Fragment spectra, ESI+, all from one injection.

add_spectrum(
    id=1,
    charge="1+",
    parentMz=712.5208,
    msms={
    325.274: (1.00, "C20H37O3+"),
    307.263: (0.40, "C20H35O2+"),
    89.060: (0.28, "C4H9O2+"),
    133.086: (0.24, "C6H13O3+"),
    326.277: 0.07,
    263.237: (0.07, "C18H31O+"),
    177.112: (0.06, "C8H17O4+"),
    245.227: (0.05, "C18H29+"),
    95.086: 0.04,
    109.102: 0.04,
    308.267: 0.03,
    81.071: 0.03,
    87.045: 0.03,
    123.117: 0.03
}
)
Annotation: C36H74NO12+; most likely C36H70O12 as [M+NH4]+. No structure assigned. Estimated probability 0.77. tR 3107 s.

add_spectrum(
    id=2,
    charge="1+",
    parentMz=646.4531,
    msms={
    303.232: (1.00, "C20H31O2+"),
    89.060: 0.13,
    133.086: 0.11,
    304.235: 0.05,
    177.112: 0.04,
    161.133: 0.03,
    175.148: 0.02,
    285.221: 0.02,
    329.247: 0.02,
    147.117: 0.01
}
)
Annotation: C34H64NO10+; most likely C34H60O10 as [M+NH4]+. No structure assigned. Estimated probability 0.78. tR 3109 s.
Ranked candidates for C34H60O10 [M+NH4]+: 18% CCC=CCC=CCC=CCC=CCCCCC(=O)OCCOCCOCCOCCOCCOCCOCCOCCO (in silico); 82% not listed

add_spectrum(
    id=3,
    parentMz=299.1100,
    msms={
    299.110: (1.00, "C12H20NaO7+ precursor"),
    97.102: (0.27, "C7H13+"),
    83.086: (0.27, "C6H11+"),
    111.117: (0.17, "C8H15+"),
    69.071: (0.16, "C5H9+"),
    245.226: 0.15,
    263.237: 0.15,
    95.086: (0.14, "C7H11+"),
    109.102: (0.14, "C8H13+"),
    81.071: (0.12, "C6H9+"),
    123.117: (0.09, "C9H15+"),
    253.253: 0.08,
    99.081: (0.08, "C6H11O+"),
    175.148: 0.07
}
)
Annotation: Tentatively Triethyl citrate, CCOC(=O)CC(O)(CC(=O)OCC)C(=O)OCC (C12H20O7, [M+Na]+). Estimated probability 0.65. tR 3115 s.
Ranked candidates for C12H20O7 [M+Na]+: 65% Triethyl citrate, CCOC(=O)CC(O)(CC(=O)OCC)C(=O)OCC; 35% not listed

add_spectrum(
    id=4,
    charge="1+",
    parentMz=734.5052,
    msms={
    303.232: (1.00, "C20H31O2+"),
    89.060: (0.16, "C4H9O2+"),
    133.086: (0.16, "C6H13O3+"),
    304.235: 0.08,
    285.221: 0.04,
    177.112: 0.04,
    161.132: 0.02,
    329.247: 0.02,
    184.073: 0.02,
    267.211: 0.02,
    87.045: 0.01,
    175.148: 0.01,
    347.258: 0.01,
    187.148: 0.01
}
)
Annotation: Best ion formula, uncertain: C36H73NNaO12+. This ion alone may not settle the call. Estimated probability 0.52. tR 3116 s.

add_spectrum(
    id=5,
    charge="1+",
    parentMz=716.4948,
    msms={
    329.247: (1.00, "C22H33O2+"),
    575.503: (0.15, "C37H67O4+"),
    111.117: (0.15, "C8H15+"),
    257.226: (0.13, "C19H29+"),
    133.086: 0.12,
    89.060: 0.11,
    133.101: (0.09, "C10H13+"),
    303.232: (0.08, "C20H31O2+"),
    330.251: 0.07,
    147.117: (0.06, "C11H15+"),
    215.179: (0.05, "C16H23+"),
    177.112: 0.04,
    87.045: 0.03,
    73.029: 0.02
}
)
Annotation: Best ion formula, uncertain: C38H70NO11+. Estimated probability 0.69. tR 3117 s.

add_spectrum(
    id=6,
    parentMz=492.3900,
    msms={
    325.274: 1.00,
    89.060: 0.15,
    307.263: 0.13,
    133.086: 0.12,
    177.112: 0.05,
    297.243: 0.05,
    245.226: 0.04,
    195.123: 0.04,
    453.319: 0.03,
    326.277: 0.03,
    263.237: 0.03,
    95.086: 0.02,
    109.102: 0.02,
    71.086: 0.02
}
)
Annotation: C26H54NO7+; most likely C26H50O7 as [M+NH4]+. No structure assigned. Much of the strong signal is not assigned to this ion. tR 3117 s.

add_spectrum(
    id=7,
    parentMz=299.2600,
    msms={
    97.102: (1.00, "C7H13+"),
    83.086: (0.87, "C6H11+"),
    111.117: (0.63, "C8H15+"),
    245.226: (0.57, "C18H29+ (3 H2O lost)"),
    299.258: (0.57, "C18H35O3+ precursor"),
    69.071: (0.52, "C5H9+"),
    95.086: (0.51, "C7H11+"),
    263.237: (0.49, "C18H31O+ (2 H2O lost)"),
    109.102: (0.43, "C8H13+"),
    81.071: (0.42, "C6H9+"),
    113.096: (0.34, "C7H13O+"),
    123.117: (0.29, "C9H15+"),
    253.253: (0.27, "C17H33O+ (CH2O2 lost)"),
    161.132: (0.27, "C12H17+")
}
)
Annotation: C18H35O3+; most likely C18H34O3 as [M+H]+. No structure assigned. Estimated probability 0.78. tR 3123 s.
Ranked candidates for C18H34O3 [M+H]+: 20% FA 18:1+1O, CCCCCCCCC1OC1CCCCCCCC(=O)O; 5% 10-Oxooctadecanoic acid, CCCCCCCCC(=O)CCCCCCCCC(=O)O; 4% 12-Oxooctadecanoic acid, CCCCCCC(=O)CCCCCCCCCCC(=O)O; 71% not listed

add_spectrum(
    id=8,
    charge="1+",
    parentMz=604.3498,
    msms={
    247.144: (1.00, "C14H19N2O2+"),
    304.235: (0.59, "C13H30N5O3+"),
    219.149: (0.46, "C13H19N2O+"),
    72.082: (0.41, "C4H10N+"),
    303.232: (0.37, "C20H31O2+"),
    290.150: (0.36, "C15H20N3O3+"),
    316.166: (0.23, "C17H22N3O3+"),
    437.219: (0.21, "C24H29N4O4+"),
    346.213: (0.21, "C19H28N3O3+"),
    199.144: (0.19, "C10H19N2O2+"),
    133.086: 0.17,
    89.060: 0.16,
    344.161: (0.15, "C18H22N3O4+"),
    174.055: (0.14, "C10H8NO2+")
}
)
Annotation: [M+H]+ of C34H45N5O5; a weak lead is Nidulanin A, C=CC(C)(C)Nc1ccccc1C(=O)CC1NC(=O)C(C(C)C)NC(=O)C(C(C)C)NC(=O)C(Cc2ccccc2)NC1=O or something close to it. Class: Carboxylic acids and derivatives. Estimated probability 0.51. tR 3124 s.
Ranked candidates for C34H45N5O5 [M+H]+: 39% Nidulanin A, C=CC(C)(C)Nc1ccccc1C(=O)CC1NC(=O)C(C(C)C)NC(=O)C(C(C)C)NC(=O)C(Cc2ccccc2)NC1=O; 16% C=CC(C)(C)Nc1ccccc1C(=O)CC1NC(=O)C(Cc2ccccc2)NC(=O)C(C(C)C)NC(=O)C(C(C)C)NC1=O; 45% not listed

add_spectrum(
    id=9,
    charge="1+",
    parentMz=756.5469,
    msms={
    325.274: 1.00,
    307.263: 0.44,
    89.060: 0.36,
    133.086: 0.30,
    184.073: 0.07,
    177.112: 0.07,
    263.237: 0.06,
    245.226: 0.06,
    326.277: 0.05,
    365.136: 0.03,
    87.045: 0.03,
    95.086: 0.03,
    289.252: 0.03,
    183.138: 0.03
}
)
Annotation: Tentative formulas, best first: C38H78NO13+ 0.51. If C38H78NO13+: fragment formulas: 325.274 C20H37O3+, 307.263 C20H35O2+, 263.237 C18H31O+, 245.226 C18H29+, 177.112 C8H17O4+, 133.086 C6H13O3+, 89.060 C4H9O2+. tR 3126 s.

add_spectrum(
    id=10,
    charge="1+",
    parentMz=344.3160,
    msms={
    326.305: (1.00, "C20H40NO2+ (H2O lost)"),
    163.075: 0.68,
    266.284: (0.20, "C18H36N+ (C2H6O3 lost)"),
    105.034: 0.18,
    60.045: (0.17, "C2H6NO+"),
    164.079: 0.16,
    284.295: (0.15, "C18H38NO+ (C2H4O2 lost)"),
    308.295: (0.12, "C20H38NO+ (2 H2O lost)"),
    151.039: 0.12,
    325.274: 0.06,
    327.309: 0.06,
    95.086: (0.05, "C7H11+"),
    81.071: (0.05, "C6H9+"),
    109.102: (0.04, "C8H13+")
}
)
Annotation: Tentatively the lipid Cer 20:0;O2 (C20H41NO3, [M+H]+). Estimated probability 0.67. tR 3128 s.

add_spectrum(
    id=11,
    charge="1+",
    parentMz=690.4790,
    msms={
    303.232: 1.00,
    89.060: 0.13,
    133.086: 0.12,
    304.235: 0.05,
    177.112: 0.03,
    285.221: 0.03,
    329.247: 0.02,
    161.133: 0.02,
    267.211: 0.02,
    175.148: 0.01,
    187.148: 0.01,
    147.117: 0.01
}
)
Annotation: Tentative formulas, best first: C36H68NO11+ 0.71. If C36H68NO11+: fragments: 303.232 C20H31O2+, 133.086 C6H13O3+, 89.060 C4H9O2+. tR 3130 s.

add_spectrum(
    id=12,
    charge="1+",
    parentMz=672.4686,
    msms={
    329.247: (1.00, "C22H33O2+"),
    257.226: (0.15, "C19H29+"),
    111.117: (0.15, "C8H15+"),
    133.086: 0.11,
    89.060: 0.09,
    133.101: (0.08, "C10H13+"),
    147.117: (0.07, "C11H15+"),
    303.232: (0.06, "C20H31O2+"),
    330.251: 0.05,
    215.180: (0.04, "C16H23+"),
    177.112: 0.03,
    73.029: 0.02,
    87.045: 0.02,
    371.227: 0.02
}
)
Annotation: Best ion formula, uncertain: C36H66NO10+. Estimated probability 0.65. tR 3131 s.

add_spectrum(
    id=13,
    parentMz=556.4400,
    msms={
    89.060: (1.00, "C4H9O2+"),
    133.086: (0.78, "C6H13O3+"),
    177.112: (0.28, "C8H17O4+"),
    301.216: (0.19, "C20H29O2+"),
    71.086: (0.15, "C5H11+"),
    85.102: (0.15, "C6H13+"),
    87.045: (0.14, "C4H7O2+"),
    57.071: (0.09, "C4H9+"),
    257.247: (0.07, "C16H33O2+"),
    361.251: 0.07,
    371.227: (0.06, "C16H35O9+"),
    117.091: (0.06, "C6H13O2+"),
    97.102: (0.06, "C7H13+"),
    73.066: (0.05, "C4H9O+")
}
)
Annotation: [M+NH4]+ of C28H58O9; a weak lead is Octaethylene glycol monododecyl ether, CCCCCCCCCCCCOCCOCCOCCOCCOCCOCCOCCOCCO or something close to it. Class: Organooxygen compounds. Estimated probability 0.56. tR 3131 s.
Ranked candidates for C28H58O9 [M+NH4]+: 56% Octaethylene glycol monododecyl ether, CCCCCCCCCCCCOCCOCCOCCOCCOCCOCCOCCOCCO; 44% not listed

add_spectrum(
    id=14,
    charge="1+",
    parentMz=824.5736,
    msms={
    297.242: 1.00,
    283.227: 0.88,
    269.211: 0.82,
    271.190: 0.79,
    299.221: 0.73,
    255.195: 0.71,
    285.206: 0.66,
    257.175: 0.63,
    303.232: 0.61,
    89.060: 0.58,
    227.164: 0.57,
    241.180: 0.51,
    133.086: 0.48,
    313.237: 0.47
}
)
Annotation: Low-mass fragments fit 89.060 C4H9O2+. Possible markers: 89.060 (polyethylene glycol unit). tR 3134 s.

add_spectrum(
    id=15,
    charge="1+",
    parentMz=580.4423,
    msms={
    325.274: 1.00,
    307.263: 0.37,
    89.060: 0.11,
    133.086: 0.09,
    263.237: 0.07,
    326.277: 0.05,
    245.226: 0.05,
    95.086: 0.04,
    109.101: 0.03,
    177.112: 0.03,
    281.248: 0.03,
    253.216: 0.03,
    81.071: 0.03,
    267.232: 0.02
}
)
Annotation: C30H62NO9+; most likely C30H58O9 as [M+NH4]+. No structure assigned. Much of the strong signal is not assigned to this ion. tR 3138 s.

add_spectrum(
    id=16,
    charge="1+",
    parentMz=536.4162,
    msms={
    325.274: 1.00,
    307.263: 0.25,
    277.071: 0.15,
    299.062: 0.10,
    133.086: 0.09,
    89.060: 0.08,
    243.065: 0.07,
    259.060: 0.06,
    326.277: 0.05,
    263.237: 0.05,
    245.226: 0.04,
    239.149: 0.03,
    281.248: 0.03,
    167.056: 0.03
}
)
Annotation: C28H58NO8+; most likely C28H54O8 as [M+NH4]+. No structure assigned. Much of the strong signal is not assigned to this ion. tR 3139 s.

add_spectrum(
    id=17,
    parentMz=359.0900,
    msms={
    151.039: (1.00, "C8H7O3+"),
    165.055: (0.37, "C9H9O3+"),
    284.063: 0.20,
    163.075: (0.13, "C10H11O2+"),
    323.091: 0.11,
    270.279: 0.08,
    302.074: 0.08,
    340.285: 0.07,
    209.061: 0.06,
    283.060: 0.05,
    252.269: 0.05,
    298.274: 0.05,
    285.066: 0.05,
    152.042: 0.04
}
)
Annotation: Best ion formula, uncertain: C17H20KO6+. Estimated probability 0.58. tR 3146 s.

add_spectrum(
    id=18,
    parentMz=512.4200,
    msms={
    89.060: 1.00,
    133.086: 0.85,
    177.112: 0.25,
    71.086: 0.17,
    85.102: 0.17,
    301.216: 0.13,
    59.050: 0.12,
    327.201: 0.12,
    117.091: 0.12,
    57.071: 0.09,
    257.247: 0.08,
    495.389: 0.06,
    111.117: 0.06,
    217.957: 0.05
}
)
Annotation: Low-mass fragments fit 117.091 C6H13O2+, 111.117 C8H15+, 89.060 C4H9O2+, 85.102 C6H13+, 71.086 C5H11+, 59.050 C3H7O+, 57.071 C4H9+. Possible markers: 89.060 (polyethylene glycol unit). tR 3148 s.

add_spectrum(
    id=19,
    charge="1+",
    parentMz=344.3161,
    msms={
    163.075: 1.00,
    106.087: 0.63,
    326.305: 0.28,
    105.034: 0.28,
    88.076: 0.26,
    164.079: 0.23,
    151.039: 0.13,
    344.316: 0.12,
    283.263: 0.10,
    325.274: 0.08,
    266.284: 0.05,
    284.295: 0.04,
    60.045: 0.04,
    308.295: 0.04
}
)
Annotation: Composition C20H42NO3+; not identified further. tR 3150 s.

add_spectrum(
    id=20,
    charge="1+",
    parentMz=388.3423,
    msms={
    370.332: (1.00, "C22H44NO3+ (H2O lost)"),
    310.310: (0.78, "C20H40NO+ (C2H6O3 lost)"),
    292.300: (0.38, "C20H38N+ (C2H8O4 lost)"),
    352.321: (0.31, "C22H42NO2+ (2 H2O lost)"),
    60.045: (0.31, "C2H6NO+"),
    325.274: (0.25, "C20H37O3+ (C2H9NO lost)"),
    293.284: (0.23, "C20H37O+ (C2H9NO3 lost)"),
    102.055: (0.15, "C4H8NO2+"),
    328.321: (0.15, "C20H42NO2+ (C2H4O2 lost)"),
    334.310: (0.10, "C22H40NO+ (3 H2O lost)"),
    326.277: 0.10,
    139.039: 0.10,
    141.055: (0.06, "C7H9O3+"),
    371.335: 0.06
}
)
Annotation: Tentatively the lipid Cer 22:0;O3 (C22H45NO4, [M+H]+). Estimated probability 0.62. tR 3151 s.

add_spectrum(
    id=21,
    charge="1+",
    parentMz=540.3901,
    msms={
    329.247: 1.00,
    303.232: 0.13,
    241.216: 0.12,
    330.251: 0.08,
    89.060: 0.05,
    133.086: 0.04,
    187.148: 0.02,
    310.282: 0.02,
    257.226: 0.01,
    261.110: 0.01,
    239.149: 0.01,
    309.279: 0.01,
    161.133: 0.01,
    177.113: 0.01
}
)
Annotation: C30H54NO7+; most likely C30H50O7 as [M+NH4]+. No structure assigned. Much of the strong signal is not assigned to this ion. tR 3153 s.

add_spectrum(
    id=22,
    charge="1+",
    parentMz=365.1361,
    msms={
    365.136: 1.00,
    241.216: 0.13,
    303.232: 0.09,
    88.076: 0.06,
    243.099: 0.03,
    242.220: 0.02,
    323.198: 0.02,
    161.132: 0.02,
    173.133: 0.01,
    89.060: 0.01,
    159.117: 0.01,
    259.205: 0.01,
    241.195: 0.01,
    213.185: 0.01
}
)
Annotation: Low-mass fragments fit 173.133 C13H17+, 161.132 C12H17+, 159.117 C12H15+, 89.060 C4H9O2+, 88.076 C4H10NO+. tR 3155 s.

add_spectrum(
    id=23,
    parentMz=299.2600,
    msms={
    97.102: (1.00, "C7H13+"),
    83.086: (0.92, "C6H11+"),
    245.226: (0.68, "C18H29+ (3 H2O lost)"),
    111.117: (0.65, "C8H15+"),
    141.127: (0.64, "C9H17O+"),
    95.086: (0.64, "C7H11+"),
    81.070: (0.61, "C6H9+"),
    263.237: (0.59, "C18H31O+ (2 H2O lost)"),
    109.102: (0.56, "C8H13+"),
    69.071: (0.54, "C5H9+"),
    299.258: (0.49, "C18H35O3+ precursor"),
    123.117: (0.47, "C9H15+"),
    253.253: (0.42, "C17H33O+ (CH2O2 lost)"),
    71.086: (0.33, "C5H11+")
}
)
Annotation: C18H35O3+; most likely C18H34O3 as [M+H]+. No structure assigned. Estimated probability 0.79. tR 3156 s.
Ranked candidates for C18H34O3 [M+H]+: 21% FA 18:1+1O, CCCCCCCCC1OC1CCCCCCCC(=O)O; 5% 10-Oxooctadecanoic acid, CCCCCCCCC(=O)CCCCCCCCC(=O)O; 4% 12-Oxooctadecanoic acid, CCCCCCC(=O)CCCCCCCCCCC(=O)O; 70% not listed

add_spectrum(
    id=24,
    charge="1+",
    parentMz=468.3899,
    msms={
    89.060: 1.00,
    133.086: 0.79,
    177.112: 0.25,
    283.175: (0.22, "C12H27O7+"),
    85.102: (0.17, "C6H13+"),
    71.086: (0.16, "C5H11+"),
    451.362: (0.11, "C24H51O7+ (NH3 lost)"),
    57.071: (0.10, "C4H9+"),
    257.247: (0.09, "C16H33O2+"),
    301.216: 0.06,
    97.102: (0.05, "C7H13+"),
    195.123: (0.05, "C8H19O5+"),
    111.117: (0.05, "C8H15+"),
    73.065: (0.04, "C4H9O+")
}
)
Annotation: C24H54NO7+; most likely C24H50O7 as [M+NH4]+. No structure assigned. Class: Organooxygen compounds. Estimated probability 0.80. tR 3157 s.
Ranked candidates for C24H50O7 [M+NH4]+: 38% Hexaethylene glycol monododecyl ether, CCCCCCCCCCCCOCCOCCOCCOCCOCCOCCO; 5% CCCCCCCCCCC(C)OCCOCCOCCOCCOCCOCCO (in silico); 57% not listed

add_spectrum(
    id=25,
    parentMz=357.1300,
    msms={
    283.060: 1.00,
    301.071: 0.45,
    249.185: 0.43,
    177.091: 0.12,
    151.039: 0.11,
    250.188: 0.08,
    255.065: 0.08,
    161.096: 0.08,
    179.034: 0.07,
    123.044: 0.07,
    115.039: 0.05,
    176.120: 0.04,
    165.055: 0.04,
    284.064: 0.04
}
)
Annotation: Low-mass fragments fit 123.044 C7H7O2+, 115.039 C5H7O3+. tR 3159 s.

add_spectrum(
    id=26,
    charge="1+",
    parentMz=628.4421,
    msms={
    329.247: (1.00, "C22H33O2+"),
    257.226: (0.21, "C19H29+"),
    111.117: (0.18, "C8H15+"),
    133.101: (0.09, "C10H13+"),
    147.117: (0.07, "C11H15+"),
    133.086: 0.06,
    330.251: 0.06,
    303.232: (0.06, "C20H31O2+"),
    215.179: (0.06, "C16H23+"),
    89.060: 0.05,
    327.201: 0.03,
    177.112: 0.02,
    73.029: 0.02,
    161.132: 0.02
}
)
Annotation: C34H62NO9+; most likely C34H58O9 as [M+NH4]+. No structure assigned. Estimated probability 0.75. tR 3160 s.

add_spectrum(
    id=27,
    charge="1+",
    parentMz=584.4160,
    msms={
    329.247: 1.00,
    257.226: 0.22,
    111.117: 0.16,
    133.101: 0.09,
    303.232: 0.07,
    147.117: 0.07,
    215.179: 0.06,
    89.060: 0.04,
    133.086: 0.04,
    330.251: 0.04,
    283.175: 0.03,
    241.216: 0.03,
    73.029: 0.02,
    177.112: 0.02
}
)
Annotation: Best ion formula, uncertain: C32H58NO8+. Much of the strong signal is not assigned to this ion. tR 3161 s.

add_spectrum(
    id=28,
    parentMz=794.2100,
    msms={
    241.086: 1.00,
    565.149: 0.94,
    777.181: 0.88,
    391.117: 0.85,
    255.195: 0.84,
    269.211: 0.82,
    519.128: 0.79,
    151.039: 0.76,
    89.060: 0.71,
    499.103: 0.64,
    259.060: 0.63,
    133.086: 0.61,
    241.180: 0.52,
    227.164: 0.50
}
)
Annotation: Low-mass fragments fit 89.060 C4H9O2+. Possible markers: 89.060 (polyethylene glycol unit). tR 3161 s.

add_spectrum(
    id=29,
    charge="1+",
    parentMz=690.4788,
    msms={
    303.232: 1.00,
    89.060: (0.14, "C4H9O2+"),
    133.086: (0.12, "C6H13O3+"),
    304.235: 0.05,
    285.221: 0.03,
    177.112: 0.03,
    289.071: 0.02,
    427.103: 0.02,
    329.247: 0.02,
    259.206: 0.02,
    259.060: 0.01,
    347.258: 0.01
}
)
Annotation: Best ion formula, uncertain: C34H69NNaO11+. This ion alone may not settle the call. Estimated probability 0.69. tR 3163 s.

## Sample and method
Species: Aspergillus nidulans
Acquired on: Q Exactive
Preparation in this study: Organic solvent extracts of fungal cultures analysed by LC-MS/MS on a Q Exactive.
Strain: FGSC A4
Extract: organic solvent extract
Genotype: rpdA knockdown
Title: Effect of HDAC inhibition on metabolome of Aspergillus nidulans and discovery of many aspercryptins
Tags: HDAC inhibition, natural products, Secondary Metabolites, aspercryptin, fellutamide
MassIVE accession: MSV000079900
